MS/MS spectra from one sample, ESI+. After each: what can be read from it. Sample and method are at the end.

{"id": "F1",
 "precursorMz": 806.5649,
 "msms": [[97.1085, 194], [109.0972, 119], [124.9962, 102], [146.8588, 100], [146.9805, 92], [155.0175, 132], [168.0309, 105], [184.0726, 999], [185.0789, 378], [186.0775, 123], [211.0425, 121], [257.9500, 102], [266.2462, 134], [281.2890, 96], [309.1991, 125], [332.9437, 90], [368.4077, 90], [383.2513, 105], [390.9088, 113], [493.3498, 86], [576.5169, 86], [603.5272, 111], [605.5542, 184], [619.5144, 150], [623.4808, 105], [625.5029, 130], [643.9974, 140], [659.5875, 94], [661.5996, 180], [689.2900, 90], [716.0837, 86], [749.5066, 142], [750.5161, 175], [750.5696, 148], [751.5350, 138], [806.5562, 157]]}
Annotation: Probably PC 38:6, C46H80NO8P, as [M+H]+. Confidence 0.74. Retention time: 470 s.
Annotated peaks: 266.2462: C17H32NO+ | 749.5066: C43H74O8P+ loss of C3H7N

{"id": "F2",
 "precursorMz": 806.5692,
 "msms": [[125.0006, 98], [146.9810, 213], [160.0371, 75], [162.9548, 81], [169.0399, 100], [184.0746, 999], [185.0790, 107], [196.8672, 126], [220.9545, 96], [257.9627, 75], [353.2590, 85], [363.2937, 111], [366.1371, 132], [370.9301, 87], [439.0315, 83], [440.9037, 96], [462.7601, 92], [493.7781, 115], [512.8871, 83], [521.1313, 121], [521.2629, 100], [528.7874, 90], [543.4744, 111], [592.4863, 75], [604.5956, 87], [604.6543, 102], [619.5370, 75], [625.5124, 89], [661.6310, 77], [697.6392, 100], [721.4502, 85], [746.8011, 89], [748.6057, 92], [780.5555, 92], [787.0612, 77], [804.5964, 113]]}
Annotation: Probably PC 38:6, C46H80NO8P, as [M+H]+. Confidence 0.74. Retention time: 459 s.
Annotated peaks: 125.0006: C2H6O4P+ | 160.0371: C2H11NO5P+ | 521.2629: C28H42O7P+ | 543.4744: C36H63O3+ | 780.5555: C44H79NO8P+ loss of C2H2

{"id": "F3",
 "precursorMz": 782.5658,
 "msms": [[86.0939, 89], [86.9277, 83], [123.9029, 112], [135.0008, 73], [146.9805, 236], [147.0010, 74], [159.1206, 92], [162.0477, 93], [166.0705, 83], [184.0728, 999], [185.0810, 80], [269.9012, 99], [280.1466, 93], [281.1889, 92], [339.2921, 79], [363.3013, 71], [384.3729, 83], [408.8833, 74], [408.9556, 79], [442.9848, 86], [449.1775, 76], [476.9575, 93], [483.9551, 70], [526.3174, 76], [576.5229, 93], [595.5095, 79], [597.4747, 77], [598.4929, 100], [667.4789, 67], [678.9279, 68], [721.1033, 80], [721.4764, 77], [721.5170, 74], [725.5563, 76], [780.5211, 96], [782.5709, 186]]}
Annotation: Probably PC 36:4, C44H80NO8P, as [M+H]+. Confidence 0.88. Retention time: 447 s.
Annotated peaks: 166.0705: C5H12NO5+ | 185.0810: C9H13O4+ | 721.5170: C42H74O7P+ loss of C2H7NO | 782.5709: precursor

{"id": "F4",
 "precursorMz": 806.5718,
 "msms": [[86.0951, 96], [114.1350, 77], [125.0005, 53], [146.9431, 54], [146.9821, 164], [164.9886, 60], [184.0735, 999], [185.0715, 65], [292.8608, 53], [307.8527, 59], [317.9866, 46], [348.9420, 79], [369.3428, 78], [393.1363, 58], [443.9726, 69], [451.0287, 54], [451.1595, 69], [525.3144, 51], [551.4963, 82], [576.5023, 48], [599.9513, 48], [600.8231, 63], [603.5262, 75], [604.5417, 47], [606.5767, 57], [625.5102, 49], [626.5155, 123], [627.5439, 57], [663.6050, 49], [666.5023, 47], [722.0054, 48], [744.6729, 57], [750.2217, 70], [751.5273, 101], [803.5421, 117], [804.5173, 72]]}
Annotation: Probably PC 38:6, C46H80NO8P, as [M+H]+. Confidence 0.74. Retention time: 471 s.
Annotated peaks: 86.0951: C5H12N+ | 125.0005: C2H6O4P+ | 626.5155: C40H68NO4+ | 751.5273: C43H76O8P+ loss of C3H5N

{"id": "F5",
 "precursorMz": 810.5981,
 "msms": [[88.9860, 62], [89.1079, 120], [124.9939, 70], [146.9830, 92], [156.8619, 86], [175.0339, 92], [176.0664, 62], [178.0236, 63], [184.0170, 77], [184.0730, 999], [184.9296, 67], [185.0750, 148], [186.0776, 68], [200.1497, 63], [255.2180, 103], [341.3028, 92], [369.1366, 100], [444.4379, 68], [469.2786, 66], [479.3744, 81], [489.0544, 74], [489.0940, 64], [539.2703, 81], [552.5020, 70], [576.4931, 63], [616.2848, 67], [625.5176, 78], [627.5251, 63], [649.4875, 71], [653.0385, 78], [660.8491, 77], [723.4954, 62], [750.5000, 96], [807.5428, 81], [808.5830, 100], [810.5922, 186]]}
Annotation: Probably PC 38:4, C46H84NO8P, as [M+H]+. Confidence 0.74. Retention time: 441 s.
Annotated peaks: 88.9860: C2HO4+ | 146.9830: C4H4O4P+ | 341.3028: C21H41O3+ | 444.4379: C27H58NO3+ | 479.3744: C29H51O5+ | 723.4954: C41H72O8P+ loss of C5H13N | 810.5922: precursor

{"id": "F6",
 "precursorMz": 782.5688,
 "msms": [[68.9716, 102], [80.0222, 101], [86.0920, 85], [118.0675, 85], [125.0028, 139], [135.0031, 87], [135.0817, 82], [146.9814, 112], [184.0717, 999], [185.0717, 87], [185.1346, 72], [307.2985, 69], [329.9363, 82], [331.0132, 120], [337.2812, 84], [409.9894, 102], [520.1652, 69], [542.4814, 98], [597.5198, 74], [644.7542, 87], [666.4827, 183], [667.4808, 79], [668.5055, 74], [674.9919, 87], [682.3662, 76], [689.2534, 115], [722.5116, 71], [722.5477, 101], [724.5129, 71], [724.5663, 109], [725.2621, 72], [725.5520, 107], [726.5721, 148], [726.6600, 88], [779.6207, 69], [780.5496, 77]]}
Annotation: Probably PC 36:4, C44H80NO8P, as [M+H]+. Confidence 0.90. Retention time: 446 s.
Annotated peaks: 307.2985: C21H39O+ | 597.5198: C40H69O3+ | 666.4827: C38H69NO6P+ | 667.4808: C42H68O4P+ | 722.5116: C41H73NO7P+ loss of C3H8O | 722.5477: C42H77NO6P+ loss of C2H4O2 | 726.5721: C42H81NO6P+ loss of C2O2

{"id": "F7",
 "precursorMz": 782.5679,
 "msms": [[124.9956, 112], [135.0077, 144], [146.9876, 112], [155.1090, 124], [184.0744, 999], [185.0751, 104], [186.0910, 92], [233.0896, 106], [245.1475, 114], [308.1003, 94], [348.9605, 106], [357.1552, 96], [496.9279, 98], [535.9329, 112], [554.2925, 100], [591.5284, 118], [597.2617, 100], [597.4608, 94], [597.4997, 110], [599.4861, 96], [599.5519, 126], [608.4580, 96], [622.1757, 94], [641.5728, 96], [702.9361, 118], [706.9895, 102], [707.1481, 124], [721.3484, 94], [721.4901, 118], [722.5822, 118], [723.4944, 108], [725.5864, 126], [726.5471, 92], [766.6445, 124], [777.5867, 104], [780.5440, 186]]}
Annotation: Probably PC 36:4, C44H80NO8P, as [M+H]+. Retention time: 423 s.

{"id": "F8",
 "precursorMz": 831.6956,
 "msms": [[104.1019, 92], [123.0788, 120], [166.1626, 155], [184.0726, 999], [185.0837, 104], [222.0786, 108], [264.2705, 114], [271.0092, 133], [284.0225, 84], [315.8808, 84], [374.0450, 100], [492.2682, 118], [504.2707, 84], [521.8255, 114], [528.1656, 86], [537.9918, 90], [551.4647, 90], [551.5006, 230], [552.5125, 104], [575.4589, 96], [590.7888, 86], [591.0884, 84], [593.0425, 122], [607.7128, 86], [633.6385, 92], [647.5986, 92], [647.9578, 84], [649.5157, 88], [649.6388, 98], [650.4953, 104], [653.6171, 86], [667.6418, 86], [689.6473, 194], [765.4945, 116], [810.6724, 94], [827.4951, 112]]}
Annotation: Best ion formula, uncertain: C47H96N2O7P+. Confidence 0.74. Retention time: 450 s.
Annotated peaks: 123.0788: C8H11O+ | 647.5986: C42H79O4+ | 649.5157: C36H74O7P+

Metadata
MS platform: maXis
This injection: run type: blank
Project: 3D WinCF Tubes
